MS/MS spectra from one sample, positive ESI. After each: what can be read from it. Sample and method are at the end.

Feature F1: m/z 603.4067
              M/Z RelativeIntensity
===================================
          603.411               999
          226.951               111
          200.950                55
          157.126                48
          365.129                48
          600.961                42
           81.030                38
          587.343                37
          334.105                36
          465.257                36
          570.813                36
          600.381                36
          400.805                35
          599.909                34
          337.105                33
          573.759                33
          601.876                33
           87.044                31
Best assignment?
Fragments with one fitting formula: 87.044 C4H7O2+. RT = 8.2 min

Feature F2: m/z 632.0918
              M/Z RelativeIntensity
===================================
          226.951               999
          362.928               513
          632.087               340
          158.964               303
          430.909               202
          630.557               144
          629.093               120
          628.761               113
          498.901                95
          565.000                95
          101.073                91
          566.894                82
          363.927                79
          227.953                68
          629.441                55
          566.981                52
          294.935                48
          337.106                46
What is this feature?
Likely inorganic or metal-containing ion. RT = 10.4 min

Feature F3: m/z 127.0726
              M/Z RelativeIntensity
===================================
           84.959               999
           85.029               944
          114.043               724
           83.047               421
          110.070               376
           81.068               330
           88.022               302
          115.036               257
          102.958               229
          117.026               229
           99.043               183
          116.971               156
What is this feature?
Fragments with one fitting formula: 110.070 C5H8N3+. Commonly read as 110.070 (histidine immonium), though other structures fit. RT = 0.6 min

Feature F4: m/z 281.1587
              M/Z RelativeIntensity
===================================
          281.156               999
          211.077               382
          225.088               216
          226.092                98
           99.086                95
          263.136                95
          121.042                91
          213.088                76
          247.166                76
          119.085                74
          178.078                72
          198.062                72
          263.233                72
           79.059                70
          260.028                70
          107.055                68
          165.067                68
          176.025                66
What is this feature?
Unassigned. RT = 4.4 min

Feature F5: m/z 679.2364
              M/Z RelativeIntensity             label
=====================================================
          365.137               999
          337.104               713     C18H18NaO5+
          679.233               492 C34H40NaO13+ precursor
          338.109               152
          366.135               122
          365.085                99
          335.177                86
          337.197                76     C17H30NaO5+
          365.194                58
          525.655                56
          345.108                45     C20H18NaO4+
          363.171                45      C25H24NaO+
          367.148                44         C29H19+
          133.084                42
          265.108                42
          315.140                42     C13H24NaO7+
          366.197                42
          557.679                42
Identity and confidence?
Ion formula probably C34H40NaO13+. This ion alone may not settle the call. RT = 3.6 min

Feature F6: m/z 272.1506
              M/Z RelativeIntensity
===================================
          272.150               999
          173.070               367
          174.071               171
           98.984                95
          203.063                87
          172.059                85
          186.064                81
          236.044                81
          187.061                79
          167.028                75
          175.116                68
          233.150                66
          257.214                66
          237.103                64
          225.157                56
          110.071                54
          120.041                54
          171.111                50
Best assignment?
Ion formula probably C14H18N5O+. This scan alone may not settle the call. RT = 3.0 min

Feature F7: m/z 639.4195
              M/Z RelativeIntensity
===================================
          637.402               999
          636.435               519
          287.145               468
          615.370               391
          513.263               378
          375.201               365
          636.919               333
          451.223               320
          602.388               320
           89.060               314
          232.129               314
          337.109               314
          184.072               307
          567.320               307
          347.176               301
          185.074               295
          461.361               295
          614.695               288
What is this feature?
Fragments with one fitting formula: 89.060 C4H9O2+. Commonly read as 89.060 (polyethylene glycol unit), though other structures fit. RT = 6.3 min

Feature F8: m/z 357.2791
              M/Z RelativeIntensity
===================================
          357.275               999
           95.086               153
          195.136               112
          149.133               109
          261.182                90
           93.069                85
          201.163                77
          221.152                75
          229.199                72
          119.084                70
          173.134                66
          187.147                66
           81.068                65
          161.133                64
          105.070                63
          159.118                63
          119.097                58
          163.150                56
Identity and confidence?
Fragments with one fitting formula: 161.133 C12H17+, 149.133 C11H17+, 105.070 C8H9+, 93.069 C7H9+. RT = 5.3 min

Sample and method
Organism or sample type: Homo sapiens
MS platform: maXis
Preparation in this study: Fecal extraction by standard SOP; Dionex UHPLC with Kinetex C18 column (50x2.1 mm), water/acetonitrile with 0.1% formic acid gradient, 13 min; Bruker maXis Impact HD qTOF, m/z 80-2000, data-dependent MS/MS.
Material: feces
Dataset: Danone fermentation study
Keywords: fecal, fermentation, fermented foods
